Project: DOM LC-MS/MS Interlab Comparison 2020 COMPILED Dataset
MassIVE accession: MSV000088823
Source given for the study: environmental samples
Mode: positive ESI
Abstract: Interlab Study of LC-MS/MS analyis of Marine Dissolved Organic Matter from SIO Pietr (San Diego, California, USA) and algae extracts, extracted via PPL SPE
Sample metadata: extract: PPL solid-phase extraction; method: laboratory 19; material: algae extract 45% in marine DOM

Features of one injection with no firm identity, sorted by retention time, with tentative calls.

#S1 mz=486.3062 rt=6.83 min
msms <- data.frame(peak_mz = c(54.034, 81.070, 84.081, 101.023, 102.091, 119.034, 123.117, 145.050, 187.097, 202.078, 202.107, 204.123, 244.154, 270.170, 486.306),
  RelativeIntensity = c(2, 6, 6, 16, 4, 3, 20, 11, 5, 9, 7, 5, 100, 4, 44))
Best ion formula, uncertain: C25H44NO8+. Estimated probability 0.73.
Possible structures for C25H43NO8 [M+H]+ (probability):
  CC(C)OC(=O)CCC(=O)OCCN1C(C)(C)CC(OC(=O)CCC(=O)OC(C)C)CC1(C)C (in silico) 11%
  not listed 89%

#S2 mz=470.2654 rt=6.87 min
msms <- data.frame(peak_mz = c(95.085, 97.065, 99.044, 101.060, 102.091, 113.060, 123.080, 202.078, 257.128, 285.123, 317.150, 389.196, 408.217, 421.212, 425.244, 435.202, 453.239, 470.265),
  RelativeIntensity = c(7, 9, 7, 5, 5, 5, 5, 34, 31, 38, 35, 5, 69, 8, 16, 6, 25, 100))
The ion is C26H36N3O5+. This scan alone may not settle the call. Estimated probability 0.90.

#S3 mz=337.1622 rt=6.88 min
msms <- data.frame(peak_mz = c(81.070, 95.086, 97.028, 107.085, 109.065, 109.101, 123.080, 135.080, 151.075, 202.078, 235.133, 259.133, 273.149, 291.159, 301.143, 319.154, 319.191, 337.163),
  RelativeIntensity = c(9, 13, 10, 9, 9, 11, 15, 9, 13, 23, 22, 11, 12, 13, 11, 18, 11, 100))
Probably not a sample metabolite as such: calcium adduct ion, CaC13H31NO4S+. Estimated probability 0.65.

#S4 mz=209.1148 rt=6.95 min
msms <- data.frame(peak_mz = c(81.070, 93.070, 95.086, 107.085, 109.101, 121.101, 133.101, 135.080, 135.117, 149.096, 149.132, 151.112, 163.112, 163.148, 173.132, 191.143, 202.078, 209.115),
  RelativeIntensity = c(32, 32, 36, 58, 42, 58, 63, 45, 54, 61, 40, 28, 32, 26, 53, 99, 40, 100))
Fragment formulas: 149.096 C10H13O+, 133.101 C10H13+. C10H18NaO3+; most likely C10H18O3 as [M+Na]+. No structure assigned. Estimated probability 0.73.

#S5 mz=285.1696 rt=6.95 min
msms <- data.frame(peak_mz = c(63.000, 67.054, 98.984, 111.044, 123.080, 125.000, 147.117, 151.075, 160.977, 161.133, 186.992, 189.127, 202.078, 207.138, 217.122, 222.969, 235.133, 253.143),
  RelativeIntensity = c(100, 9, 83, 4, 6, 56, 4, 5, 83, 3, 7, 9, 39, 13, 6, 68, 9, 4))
Probably not a sample metabolite as such: calcium adduct ion, CaC10H28N3O2Na+. Estimated probability 0.54.

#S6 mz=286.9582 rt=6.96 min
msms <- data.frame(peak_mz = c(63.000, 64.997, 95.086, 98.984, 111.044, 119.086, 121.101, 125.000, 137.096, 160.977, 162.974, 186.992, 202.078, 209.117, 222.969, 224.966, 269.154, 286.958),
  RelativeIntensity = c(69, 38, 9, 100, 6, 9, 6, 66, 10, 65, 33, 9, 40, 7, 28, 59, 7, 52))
Tentatively Tris(2-chloroethyl) phosphate, O=P(OCCCl)(OCCCl)OCCCl (C6H12Cl3O4P, [M+H]+). What was isolated is the M+2 isotope of that ion. Estimated probability 0.56.

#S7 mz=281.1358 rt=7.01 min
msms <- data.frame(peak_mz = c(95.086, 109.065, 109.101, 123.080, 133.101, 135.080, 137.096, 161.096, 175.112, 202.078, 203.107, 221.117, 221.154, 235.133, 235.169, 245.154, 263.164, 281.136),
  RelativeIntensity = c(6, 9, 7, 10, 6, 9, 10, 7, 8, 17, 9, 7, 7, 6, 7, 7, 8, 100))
The ion is C13H22NaO5+. Another ion of the same compound would help confirm this. Estimated probability 0.98.

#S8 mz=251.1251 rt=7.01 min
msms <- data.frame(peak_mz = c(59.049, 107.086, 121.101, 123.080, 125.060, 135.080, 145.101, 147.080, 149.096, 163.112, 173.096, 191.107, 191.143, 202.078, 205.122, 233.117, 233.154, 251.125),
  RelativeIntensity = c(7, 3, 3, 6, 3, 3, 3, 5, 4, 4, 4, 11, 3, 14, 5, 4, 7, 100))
Main product ions: 191.107 C12H15O2+, 147.080 C10H11O+, 59.049 C3H7O+. C12H20NaO4+; most likely C12H20O4 as [M+Na]+. No structure assigned. Estimated probability 0.87.

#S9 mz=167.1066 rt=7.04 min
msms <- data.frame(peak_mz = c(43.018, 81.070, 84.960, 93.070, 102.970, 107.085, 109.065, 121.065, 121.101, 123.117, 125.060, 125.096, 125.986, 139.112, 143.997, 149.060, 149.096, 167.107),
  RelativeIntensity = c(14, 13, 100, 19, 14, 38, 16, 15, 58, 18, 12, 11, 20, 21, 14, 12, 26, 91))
The ion is C10H15O2+. Estimated probability 1.00.

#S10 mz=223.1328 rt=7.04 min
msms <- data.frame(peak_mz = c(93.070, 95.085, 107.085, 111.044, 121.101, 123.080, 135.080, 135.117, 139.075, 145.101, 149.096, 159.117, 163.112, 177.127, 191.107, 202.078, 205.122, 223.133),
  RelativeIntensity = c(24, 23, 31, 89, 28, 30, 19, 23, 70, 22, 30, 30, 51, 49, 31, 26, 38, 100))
The ion is C13H19O3+. This scan alone may not settle the call. Estimated probability 0.97.

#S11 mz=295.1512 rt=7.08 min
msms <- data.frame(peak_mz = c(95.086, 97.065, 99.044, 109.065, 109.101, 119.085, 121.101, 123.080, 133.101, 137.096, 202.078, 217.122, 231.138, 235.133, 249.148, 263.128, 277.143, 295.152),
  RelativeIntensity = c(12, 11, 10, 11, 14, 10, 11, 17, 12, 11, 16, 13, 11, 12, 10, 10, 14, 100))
Best ion formula, uncertain: C14H24NaO5+. This scan alone may not settle the call. Estimated probability 0.68.

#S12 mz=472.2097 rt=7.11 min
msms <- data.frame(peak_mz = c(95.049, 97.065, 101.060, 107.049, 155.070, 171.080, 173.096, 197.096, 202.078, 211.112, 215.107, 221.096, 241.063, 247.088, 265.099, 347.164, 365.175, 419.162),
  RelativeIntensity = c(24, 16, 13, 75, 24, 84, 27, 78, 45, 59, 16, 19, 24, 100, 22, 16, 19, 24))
Best ion formula, uncertain: C23H35ClNO7+. Estimated probability 0.65.

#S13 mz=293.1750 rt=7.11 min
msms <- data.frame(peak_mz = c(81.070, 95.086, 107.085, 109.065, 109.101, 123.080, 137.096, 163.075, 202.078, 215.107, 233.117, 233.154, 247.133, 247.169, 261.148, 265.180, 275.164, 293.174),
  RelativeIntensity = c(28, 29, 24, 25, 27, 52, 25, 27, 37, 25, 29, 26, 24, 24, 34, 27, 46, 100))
C17H25O4+; most likely C17H24O4 as [M+H]+. No structure assigned. Estimated probability 0.75.

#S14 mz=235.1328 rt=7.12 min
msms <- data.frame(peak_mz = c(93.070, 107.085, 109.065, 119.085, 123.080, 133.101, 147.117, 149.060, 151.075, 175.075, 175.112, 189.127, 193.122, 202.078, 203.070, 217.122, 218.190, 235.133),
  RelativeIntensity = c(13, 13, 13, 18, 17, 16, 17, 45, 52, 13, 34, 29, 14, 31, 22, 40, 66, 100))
Assigned ions: 217.122 C14H17O2+, 189.127 C13H17O+, 175.112 C12H15O+, 151.075 C9H11O2+, 149.060 C9H9O2+, 119.085 C9H11+. The ion is C14H19O3+. Estimated probability 1.00.

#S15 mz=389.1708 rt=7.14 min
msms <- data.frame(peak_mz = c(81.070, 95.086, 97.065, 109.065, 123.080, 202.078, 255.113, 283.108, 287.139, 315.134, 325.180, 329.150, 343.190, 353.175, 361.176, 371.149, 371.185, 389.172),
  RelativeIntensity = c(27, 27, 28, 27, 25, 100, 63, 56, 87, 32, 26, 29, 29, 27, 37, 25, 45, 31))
Best ion formula, uncertain: C20H25N2O6+. Estimated probability 0.55.
Possible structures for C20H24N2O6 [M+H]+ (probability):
  COC(=O)CCc1c(-c2[nH]c(C=O)c(C)c2CCC(=O)OC)[nH]c(C=O)c1C 9%
  COC(=O)CCc1c(C=O)[nH]c(-c2[nH]c(C=O)c(CCC(=O)OC)c2C)c1C 9%
  not listed 82%

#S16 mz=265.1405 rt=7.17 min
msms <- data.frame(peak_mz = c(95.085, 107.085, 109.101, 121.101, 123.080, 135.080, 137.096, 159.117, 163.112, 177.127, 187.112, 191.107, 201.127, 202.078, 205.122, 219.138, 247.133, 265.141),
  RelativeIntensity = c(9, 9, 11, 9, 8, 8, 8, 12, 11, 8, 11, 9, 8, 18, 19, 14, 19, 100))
Best ion formula, uncertain: C13H22NaO4+. Another ion of the same compound would help confirm this. Estimated probability 0.58.

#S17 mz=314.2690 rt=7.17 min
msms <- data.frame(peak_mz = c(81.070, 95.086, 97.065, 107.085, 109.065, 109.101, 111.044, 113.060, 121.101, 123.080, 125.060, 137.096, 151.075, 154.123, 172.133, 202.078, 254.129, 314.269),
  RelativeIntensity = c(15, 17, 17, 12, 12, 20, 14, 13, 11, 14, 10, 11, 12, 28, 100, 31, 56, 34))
Best ion formula, uncertain: C18H36NO3+. Estimated probability 0.63.

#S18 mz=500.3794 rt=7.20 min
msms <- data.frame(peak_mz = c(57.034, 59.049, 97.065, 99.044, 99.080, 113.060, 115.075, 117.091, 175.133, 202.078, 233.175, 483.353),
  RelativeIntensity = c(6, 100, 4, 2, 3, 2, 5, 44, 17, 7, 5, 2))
[M+NH4]+ of C24H50O9, probably PPG (8), CC(O)COC(C)COC(C)COC(C)COC(C)COC(C)COC(C)COC(C)CO. Likely class: Organooxygen compounds. Estimated probability 0.71.
Possible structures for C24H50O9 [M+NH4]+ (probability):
  PPG (8), CC(O)COC(C)COC(C)COC(C)COC(C)COC(C)COC(C)COC(C)CO 71%
  CC(O)COC(C)COC(C)COC(C)COCC(C)OCC(C)OCC(C)OCC(C)O 6%
  not listed 23%

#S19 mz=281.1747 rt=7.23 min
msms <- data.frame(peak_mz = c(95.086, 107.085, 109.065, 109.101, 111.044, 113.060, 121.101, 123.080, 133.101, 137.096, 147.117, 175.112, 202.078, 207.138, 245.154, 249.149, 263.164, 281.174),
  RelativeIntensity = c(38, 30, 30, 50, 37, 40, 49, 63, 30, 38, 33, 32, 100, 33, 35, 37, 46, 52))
The ion is C16H25O4+. Estimated probability 1.00.

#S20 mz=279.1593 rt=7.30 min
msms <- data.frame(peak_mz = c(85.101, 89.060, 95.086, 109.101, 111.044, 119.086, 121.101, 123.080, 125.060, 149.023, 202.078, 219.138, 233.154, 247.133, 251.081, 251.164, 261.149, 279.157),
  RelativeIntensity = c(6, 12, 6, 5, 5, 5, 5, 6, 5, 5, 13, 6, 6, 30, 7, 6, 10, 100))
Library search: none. No confident formula. Precursor loses H2O to 261.149, CO to 251.164, CH4O to 247.133, C2H4O2 to 219.138. Low-mass fragments fit 95.086 C7H11+, 89.060 C4H9O2+, 85.101 C6H13+. Possible markers: 89.060 (polyethylene glycol unit).

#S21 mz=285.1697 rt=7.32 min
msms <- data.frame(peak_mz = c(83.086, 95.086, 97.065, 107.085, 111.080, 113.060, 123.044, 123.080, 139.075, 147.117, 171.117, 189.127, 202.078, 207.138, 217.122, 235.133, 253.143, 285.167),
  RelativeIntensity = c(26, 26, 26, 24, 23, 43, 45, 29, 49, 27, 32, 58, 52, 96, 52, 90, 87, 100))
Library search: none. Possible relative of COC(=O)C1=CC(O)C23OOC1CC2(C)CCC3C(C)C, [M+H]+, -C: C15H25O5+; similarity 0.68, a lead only. Tentative formulas, best first: C15H25O5+ (94% of fragment height). Top candidate: [M+H]+ of C15H24O5. If C15H25O5+: peaks explained: 253.143 C14H21O4+, 235.133 C14H19O3+, 217.122 C14H17O2+, 207.138 C13H19O2+, 189.127 C13H17O+, 139.075 C8H11O2+. Precursor loses CH4O to 253.143.

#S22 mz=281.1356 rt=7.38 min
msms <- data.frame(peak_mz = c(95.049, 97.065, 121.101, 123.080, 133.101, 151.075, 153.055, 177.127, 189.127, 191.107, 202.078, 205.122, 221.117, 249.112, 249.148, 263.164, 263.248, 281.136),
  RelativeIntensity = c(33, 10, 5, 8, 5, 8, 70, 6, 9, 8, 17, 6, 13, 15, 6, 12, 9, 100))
Best ion formula, uncertain: C13H22NaO5+. Another ion of the same compound would help confirm this. Estimated probability 0.81.

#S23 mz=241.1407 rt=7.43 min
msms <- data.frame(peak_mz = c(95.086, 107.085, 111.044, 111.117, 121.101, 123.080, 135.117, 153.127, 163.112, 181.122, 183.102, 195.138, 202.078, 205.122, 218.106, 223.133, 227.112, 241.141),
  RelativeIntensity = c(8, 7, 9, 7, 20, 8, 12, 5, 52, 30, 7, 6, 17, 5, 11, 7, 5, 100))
Best ion formula, uncertain: C11H22NaO4+. Another ion of the same compound would help confirm this. Estimated probability 0.68.

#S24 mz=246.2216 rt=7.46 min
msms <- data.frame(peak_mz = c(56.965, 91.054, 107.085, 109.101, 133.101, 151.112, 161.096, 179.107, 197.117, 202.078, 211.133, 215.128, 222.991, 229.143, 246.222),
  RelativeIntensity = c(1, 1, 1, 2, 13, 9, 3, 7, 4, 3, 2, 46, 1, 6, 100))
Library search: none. No confident formula. Low-mass fragments fit 133.101 C10H13+, 109.101 C8H13+.

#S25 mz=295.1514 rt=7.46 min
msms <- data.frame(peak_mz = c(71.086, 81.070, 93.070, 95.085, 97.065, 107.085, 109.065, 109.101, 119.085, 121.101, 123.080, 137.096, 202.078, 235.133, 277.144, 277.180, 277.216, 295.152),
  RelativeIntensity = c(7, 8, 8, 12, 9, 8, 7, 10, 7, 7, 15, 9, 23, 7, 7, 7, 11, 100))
C14H24NaO5+; most likely C14H24O5 as [M+Na]+. No structure assigned. Estimated probability 0.87.
